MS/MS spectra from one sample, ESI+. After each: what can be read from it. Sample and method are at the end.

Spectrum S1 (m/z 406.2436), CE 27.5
{"peaks": [[227.164, 999, "C13H23O3+ (loss of C6H13NO5)"], [151.112, 400, "C10H15O+"], [209.154, 395, "C13H21O2+ (loss of C6H15NO6)"], [133.101, 209, "C10H13+"], [227.130, 193], [121.102, 184, "C9H13+"], [107.086, 179, "C8H11+"], [191.143, 172, "C13H19O+"], [147.117, 170, "C11H15+"], [109.065, 165, "C7H9O+"], [93.070, 139, "C7H9+"], [81.071, 137, "C6H9+"], [105.070, 133, "C8H9+"], [169.086, 133, "C9H13O3+"], [165.128, 127, "C11H17O+"], [95.086, 111, "C7H11+"], [97.065, 102, "C6H9O+"], [95.050, 88, "C6H7O+"], [163.112, 87, "C11H15O+"], [109.102, 83, "C8H13+"], [173.133, 83, "C13H17+"], [119.086, 81, "C9H11+"], [69.071, 68, "C5H9+"], [139.112, 65, "C9H15O+"], [145.101, 65, "C11H13+"], [85.029, 62, "C4H5O2+"], [99.045, 61, "C5H7O2+"], [149.133, 60, "C11H17+"]]}
Assignment: Ion C19H36NO8+, likely [M+NH4]+ of C19H32O8; structure open.

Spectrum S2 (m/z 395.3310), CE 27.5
{"peaks": [[395.331, 999, "precursor"], [81.071, 83, "C6H9+"], [69.071, 75, "C5H9+"], [95.086, 70, "C7H11+"], [105.070, 64, "C8H9+"], [109.102, 63, "C8H13+"], [159.117, 62, "C12H15+"], [171.117, 61, "C13H15+"], [377.319, 60, "C28H41+ (loss of H2O)"], [119.086, 59, "C9H11+"], [157.101, 59, "C12H13+"], [145.101, 58, "C11H13+"], [107.086, 56, "C8H11+"], [173.133, 52, "C13H17+"], [201.164, 49, "C15H21+ (loss of C13H22O)"], [93.070, 48, "C7H9+"], [185.132, 44, "C14H17+"], [121.102, 42, "C9H13+"], [131.086, 39, "C10H11+"], [133.101, 37, "C10H13+"], [147.117, 37, "C11H15+"], [67.055, 35, "C5H7+"], [269.227, 35, "C20H29+ (loss of C8H14O)"], [123.117, 34, "C9H15+"], [91.055, 33, "C7H7+"], [143.085, 32, "C11H11+"], [55.055, 30, "C4H7+"], [187.148, 30, "C14H19+"]]}
Assignment: Best ion formula, uncertain: C28H43O+.

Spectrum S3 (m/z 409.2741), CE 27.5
{"peaks": [[105.070, 999, "C8H9+"], [409.274, 854, "precursor"], [221.154, 778, "C14H21O2+ (loss of C13H16O)"], [119.086, 670, "C9H11+"], [95.050, 523, "C6H7O+"], [93.071, 505, "C7H9+"], [81.071, 418, "C6H9+"], [165.091, 407, "C10H13O2+"], [147.117, 383, "C11H15+"], [91.055, 381, "C7H7+"], [145.101, 366, "C11H13+"], [95.086, 343, "C7H11+"], [131.086, 267, "C10H11+"], [157.101, 266, "C12H13+"], [175.112, 260, "C12H15O+"], [107.086, 259, "C8H11+"], [151.076, 249, "C9H11O2+"], [143.086, 235, "C11H11+"], [121.065, 226, "C8H9O+"], [123.081, 222, "C8H11O+"], [79.055, 220, "C6H7+"], [133.102, 220, "C10H13+"], [67.055, 214, "C5H7+"], [121.102, 194, "C9H13+"], [109.102, 192, "C8H13+"], [159.117, 184, "C12H15+"], [203.143, 177, "C14H19O+"], [234.163, 176]]}
Assignment: Ion C27H37O3+, likely [M+H]+ of C27H36O3; structure open.
Ranked candidates for C27H36O3 [M+H]+: Apo-10'-violaxanthal, CC(C=CC=O)=CC=CC=C(C)C=CC=C(C)C=CC12OC1(C)CC(O)CC2(C)C (23%) | CC(C=CC=O)=CC=CC=C(C)C=CC=C(C)C1C=C2C(C)(C)CC(O)CC2(C)O1 (in silico) (5%) | CC(=O)CCCC(C)(C)C(=O)C=CC(C)=CC=CC(C)=CC=CC=C(C)C=CC=O (3%) | other (69%)

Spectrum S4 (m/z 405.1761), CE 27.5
{"peaks": [[113.060, 999, "C6H9O2+"], [131.070, 850, "C6H11O3+"], [71.050, 798, "C4H7O+"], [85.029, 612, "C4H5O2+"], [95.050, 594, "C6H7O+"], [67.055, 302, "C5H7+"], [257.102, 235, "C12H17O6+ (loss of C6H12O4)"], [127.039, 204, "C6H7O3+"], [145.050, 164, "C6H9O4+"], [97.029, 155, "C5H5O2+"], [89.024, 150, "C3H5O3+"], [259.111, 148], [69.034, 143, "C4H5O+"], [387.164, 134, "C18H27O9+ (loss of H2O)"], [109.029, 92, "C6H5O2+"], [81.034, 80, "C5H5O+"], [99.045, 73, "C5H7O2+"], [71.014, 70, "C3H3O2+"], [239.092, 59, "C12H15O5+ (loss of C6H14O5)"], [209.154, 53, "C13H21O2+ (loss of C5H8O8)"], [244.058, 51], [133.101, 43, "C10H13+"], [57.034, 36], [275.112, 36], [114.064, 33], [81.071, 32]]}
Assignment: Ion C18H29O10+, likely [M+H]+ of C18H28O10; structure open.

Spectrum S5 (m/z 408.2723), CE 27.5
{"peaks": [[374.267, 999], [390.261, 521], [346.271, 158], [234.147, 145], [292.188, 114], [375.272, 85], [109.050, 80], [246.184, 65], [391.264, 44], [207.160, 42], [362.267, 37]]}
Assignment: Ion C21H39NNaO5+, likely [M+Na]+ of C21H39NO5; structure open.

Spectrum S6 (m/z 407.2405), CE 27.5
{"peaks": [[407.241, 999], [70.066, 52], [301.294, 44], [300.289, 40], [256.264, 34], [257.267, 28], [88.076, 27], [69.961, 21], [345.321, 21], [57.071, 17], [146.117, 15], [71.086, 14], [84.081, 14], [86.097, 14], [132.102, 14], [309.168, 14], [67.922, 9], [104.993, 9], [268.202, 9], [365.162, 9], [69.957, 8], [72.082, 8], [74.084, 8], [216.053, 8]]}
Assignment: By mass alone: 146.117 C7H16NO2+, 132.102 C6H14NO2+, 88.076 C4H10NO+.

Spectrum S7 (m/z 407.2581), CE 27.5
{"peaks": [[95.050, 999, "C6H7O+"], [407.257, 839, "precursor"], [105.070, 680, "C8H9+"], [97.065, 583, "C6H9O+"], [107.086, 544, "C8H11+"], [157.101, 465, "C12H13+"], [83.086, 460, "C6H11+"], [93.070, 460, "C7H9+"], [55.055, 449, "C4H7+"], [95.086, 424, "C7H11+"], [298.193, 423, "C20H26O2+•"], [145.101, 397, "C11H13+"], [143.086, 393, "C11H11+"], [91.055, 384, "C7H7+"], [171.117, 382, "C13H15+"], [113.096, 337, "C7H13O+"], [119.086, 325, "C9H11+"], [81.071, 297, "C6H9+"], [169.101, 282, "C13H13+"], [211.148, 264, "C16H19+ (loss of C11H16O3)"], [139.112, 257, "C9H15O+"], [239.143, 251, "C17H19O+ (loss of C10H16O2)"], [131.086, 245, "C10H11+"], [209.133, 238, "C16H17+ (loss of C11H18O3)"], [155.106, 237, "C9H15O2+"], [133.101, 233, "C10H13+"], [79.055, 219, "C6H7+"], [121.065, 216, "C8H9O+"]]}
Assignment: Best ion formula, uncertain: C27H35O3+.

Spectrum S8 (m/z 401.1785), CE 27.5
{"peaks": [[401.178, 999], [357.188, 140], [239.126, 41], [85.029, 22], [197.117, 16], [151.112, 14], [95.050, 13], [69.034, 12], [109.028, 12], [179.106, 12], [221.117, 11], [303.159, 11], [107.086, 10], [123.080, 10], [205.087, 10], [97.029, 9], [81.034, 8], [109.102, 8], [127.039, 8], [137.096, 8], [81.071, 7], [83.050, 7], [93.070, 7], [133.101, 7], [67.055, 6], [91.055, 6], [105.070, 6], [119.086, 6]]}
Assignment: Mass differences fit CO2 to 357.188, C6H10O5 to 239.126. By mass alone: 151.112 C10H15O+, 137.096 C9H13O+, 127.039 C6H7O3+, 123.080 C8H11O+, 109.102 C8H13+, 109.028 C6H5O2+, 107.086 C8H11+, 97.029 C5H5O2+, 95.050 C6H7O+, 85.029 C4H5O2+.

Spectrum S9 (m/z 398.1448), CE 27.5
{"peaks": [[124.040, 999, "C6H6NO2+"], [106.029, 642, "C6H4NO+"], [398.145, 534, "precursor"], [268.082, 512, "C12H14NO6+ (loss of C6H10O3)"], [71.050, 202, "C4H7O+"], [78.035, 150, "C5H4N+"], [250.071, 147, "C12H12NO5+ (loss of C6H12O4)"], [81.034, 130, "C5H5O+"], [113.060, 126, "C6H9O2+"], [131.070, 90, "C6H11O3+"], [69.034, 88, "C4H5O+"], [85.029, 86, "C4H5O2+"], [109.029, 81, "C6H5O2+"], [127.039, 60, "C6H7O3+"], [97.029, 44, "C5H5O2+"], [96.045, 40, "C5H6NO+"], [286.092, 35], [95.050, 31]]}
Assignment: Best ion formula, uncertain: C18H24NO9+.

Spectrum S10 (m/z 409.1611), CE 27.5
{"peaks": [[409.160, 999, "precursor"], [271.108, 274, "C15H15N2O3+ (loss of C4H10O5)"], [391.150, 203, "C19H23N2O7+ (loss of H2O)"], [341.113, 169, "C18H17N2O5+ (loss of CH8O3)"], [373.140, 150, "C19H21N2O6+ (loss of 2 H2O)"], [323.103, 92, "C18H15N2O4+ (loss of CH10O4)"], [313.119, 72, "C17H17N2O4+ (loss of C2H8O4)"], [253.098, 71], [243.113, 70, "C14H15N2O2+ (loss of C5H10O6)"], [239.082, 66], [268.084, 61], [285.123, 58, "C16H17N2O3+ (loss of C3H8O5)"], [153.018, 55, "C7H5O4+"], [241.097, 54, "C14H13N2O2+ (loss of C5H12O6)"], [267.112, 54, "C16H15N2O2+ (loss of C3H10O6)"], [225.102, 45, "C14H13N2O+ (loss of C5H12O7)"], [277.119, 42, "C14H17N2O4+ (loss of C5H8O4)"], [211.087, 40, "C13H11N2O+ (loss of C6H14O7)"], [295.108, 40, "C17H15N2O3+ (loss of C2H10O5)"], [239.118, 38, "C15H15N2O+ (loss of C4H10O7)"], [259.108, 35, "C14H15N2O3+ (loss of C5H10O5)"], [355.130, 34, "C19H19N2O5+ (loss of 3 H2O)"], [335.124, 33, "C16H19N2O6+ (loss of C3H6O2)"], [213.102, 28, "C13H13N2O+ (loss of C6H12O7)"], [345.146, 28], [359.125, 27, "C18H19N2O6+ (loss of CH6O2)"], [229.097, 26, "C13H13N2O2+ (loss of C6H12O6)"], [240.089, 26]]}
Assignment: Best ion formula, uncertain: C19H25N2O8+.

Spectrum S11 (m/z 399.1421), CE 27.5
{"peaks": [[399.142, 999, "precursor"], [81.071, 45, "C6H9+"], [274.975, 42], [107.086, 36, "C8H11+"], [95.086, 35, "C7H11+"], [67.055, 34, "C5H7+"], [105.070, 30, "C8H9+"], [55.055, 24, "C4H7+"], [57.071, 24, "C4H9+"], [69.034, 24, "C4H5O+"], [119.086, 23, "C9H11+"], [93.071, 21, "C7H9+"], [98.976, 21], [109.101, 21, "C8H13+"], [237.186, 21], [129.055, 20, "C6H9O3+"], [219.176, 18], [85.029, 17, "C4H5O2+"], [162.087, 17], [69.012, 16], [60.053, 14]]}
Assignment: Ion C20H24NaO7+, likely [M+Na]+ of C20H24O7; structure open.
Ranked candidates for C20H24O7 [M+Na]+: Tripdiolide, CC(C)C12OC1C1OC13C1(C)CC(O)C4=C(COC4=O)C1CC1OC13C2O (13%) | other (87%)

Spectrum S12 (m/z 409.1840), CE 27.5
{"peaks": [[409.184, 999, "precursor"], [379.173, 30, "C18H28NaO7+ (loss of CH2O)"], [229.120, 21, "C13H18NaO2+ (loss of C6H12O6)"], [203.052, 12, "C6H12NaO6+"], [247.025, 9], [85.029, 7, "C4H5O2+"], [247.132, 7, "C15H19O3+ (loss of C4H11NaO5)"], [71.050, 6, "C4H7O+"], [81.071, 6, "C6H9+"], [121.029, 6, "C7H5O2+"], [219.029, 6, "C11H7O5+ (loss of C8H23NaO3)"], [81.034, 5, "C5H5O+"], [93.071, 5, "C7H9+"], [95.086, 5, "C7H11+"], [107.086, 5, "C8H11+"]]}
Assignment: Best ion formula, uncertain: C19H30NaO8+.

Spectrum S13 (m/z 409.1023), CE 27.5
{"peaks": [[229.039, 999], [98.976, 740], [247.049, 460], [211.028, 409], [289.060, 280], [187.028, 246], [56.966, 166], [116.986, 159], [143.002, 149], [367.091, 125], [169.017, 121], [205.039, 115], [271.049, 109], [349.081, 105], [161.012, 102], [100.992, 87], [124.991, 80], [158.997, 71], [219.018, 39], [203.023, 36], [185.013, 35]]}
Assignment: Mass differences fit C2H2O to 367.091, C2H4O2 to 349.081, C6H10O5 to 247.049, C6H12O6 to 229.039.

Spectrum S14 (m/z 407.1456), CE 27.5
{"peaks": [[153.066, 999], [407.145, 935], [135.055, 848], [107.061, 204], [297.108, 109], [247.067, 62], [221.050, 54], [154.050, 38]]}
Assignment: By mass alone: 153.066 C7H9N2O2+, 107.061 C6H7N2+.

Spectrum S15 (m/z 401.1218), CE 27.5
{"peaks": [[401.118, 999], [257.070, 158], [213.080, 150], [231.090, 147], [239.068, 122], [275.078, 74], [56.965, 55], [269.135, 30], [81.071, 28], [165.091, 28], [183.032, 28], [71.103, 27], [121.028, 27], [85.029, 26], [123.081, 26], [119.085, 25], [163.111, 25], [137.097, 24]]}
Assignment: Mass differences fit C6H10O5 to 239.068. By mass alone: 123.081 C8H11O+.

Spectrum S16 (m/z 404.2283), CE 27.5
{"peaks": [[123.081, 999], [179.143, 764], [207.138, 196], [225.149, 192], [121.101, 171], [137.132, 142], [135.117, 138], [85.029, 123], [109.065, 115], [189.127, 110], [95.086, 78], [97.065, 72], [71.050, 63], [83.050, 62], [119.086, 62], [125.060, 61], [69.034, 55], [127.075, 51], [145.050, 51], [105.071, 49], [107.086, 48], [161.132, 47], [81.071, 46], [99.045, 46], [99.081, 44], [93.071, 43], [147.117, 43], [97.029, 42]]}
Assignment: Candidate ion formulas, none certain: C19H34NO8+ (score 0.84, explains 86%). If right, neutral C19H30O8, [M+NH4]+. If C19H34NO8+: fragment formulas: 225.149 C13H21O3+, 207.138 C13H19O2+, 189.127 C13H17O+, 179.143 C12H19O+, 161.132 C12H17+, 147.117 C11H15+, 145.050 C6H9O4+, 137.132 C10H17+, 135.117 C10H15+, 127.075 C7H11O2+, 125.060 C7H9O2+, 123.081 C8H11O+, 121.101 C9H13+, 119.086 C9H11+, 109.065 C7H9O+, 107.086 C8H11+, 105.071 C8H9+, 99.081 C6H11O+, 99.045 C5H7O2+, 97.065 C6H9O+, 97.029 C5H5O2+, 95.086 C7H11+, 93.071 C7H9+, 85.029 C4H5O2+, 83.050 C5H7O+, 81.071 C6H9+, 71.050 C4H7O+, 69.034 C4H5O+.

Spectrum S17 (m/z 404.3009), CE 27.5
{"peaks": [[269.175, 999], [67.055, 723, "C5H7+"], [81.071, 678, "C6H9+"], [93.070, 549, "C7H9+"], [79.055, 448, "C6H7+"], [351.253, 359, "C21H35O4+ (loss of 2 H2O + NH3)"], [95.086, 332, "C7H11+"], [107.086, 310, "C8H11+"], [99.081, 299, "C6H11O+"], [55.055, 298, "C4H7+"], [91.055, 280, "C7H7+"], [121.102, 250, "C9H13+"], [149.133, 227, "C11H17+"], [177.128, 225, "C12H17O+"], [159.117, 211, "C12H15+"], [69.071, 209, "C5H9+"], [57.034, 198, "C3H5O+"], [105.070, 180, "C8H9+"], [133.101, 179, "C10H13+"], [95.050, 177, "C6H7O+"], [227.128, 170], [71.086, 167, "C5H11+"], [161.133, 164, "C12H17+"], [104.993, 155], [83.050, 139, "C5H7O+"], [97.065, 136, "C6H9O+"], [151.112, 132, "C10H15O+"], [259.205, 131, "C18H27O+ (loss of C3H15NO5)"]]}
Assignment: Ion C21H42NO6+, likely [M+NH4]+ of C21H38O6; structure open.

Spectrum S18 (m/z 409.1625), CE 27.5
{"peaks": [[409.161, 999, "precursor"], [247.094, 32, "C12H16NaO4+ (loss of C10H10O2)"], [212.171, 27], [99.044, 19, "C5H7O2+"], [211.167, 19], [81.070, 15, "C6H9+"], [93.070, 14, "C7H9+"], [98.976, 12], [95.086, 11, "C7H11+"], [71.050, 10, "C4H7O+"], [203.050, 9], [247.129, 9], [100.047, 7], [115.982, 7], [133.101, 7, "C10H13+"], [135.116, 7], [289.110, 7], [359.075, 7]]}
Assignment: Best ion formula, uncertain: C22H26NaO6+.

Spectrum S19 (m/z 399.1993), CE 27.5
{"peaks": [[399.201, 999, "precursor"], [81.071, 16, "C6H9+"], [237.149, 16, "C14H21O3+ (loss of C4H11NaO5)"], [93.070, 13, "C7H9+"], [219.139, 11, "C14H19O2+ (loss of C4H13NaO6)"], [107.086, 10, "C8H11+"], [133.101, 10, "C10H13+"], [274.976, 10], [67.055, 9, "C5H7+"], [119.086, 9, "C9H11+"], [71.086, 8, "C5H11+"], [105.071, 8, "C8H9+"], [109.101, 8, "C8H13+"], [201.128, 8, "C14H17O+ (loss of C4H15NaO7)"], [81.034, 7, "C5H5O+"], [95.087, 7, "C7H11+"], [159.118, 7], [301.202, 7, "C16H29O5+ (loss of C2H3NaO3)"], [85.029, 6], [98.985, 6], [121.065, 6, "C8H9O+"], [121.101, 6, "C9H13+"], [145.101, 6, "C11H13+"], [173.134, 6], [55.055, 5, "C4H7+"], [69.034, 5, "C4H5O+"], [97.029, 5, "C5H5O2+"], [129.056, 5, "C6H9O3+"]]}
Assignment: Best ion formula, uncertain: C18H32NaO8+.

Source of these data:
Study organism: Bergenia purpurascens
Instrument: Q Exactive
Study: Reference metabolome of Bergenia purpurascens, several tissues, redundant spectra removed
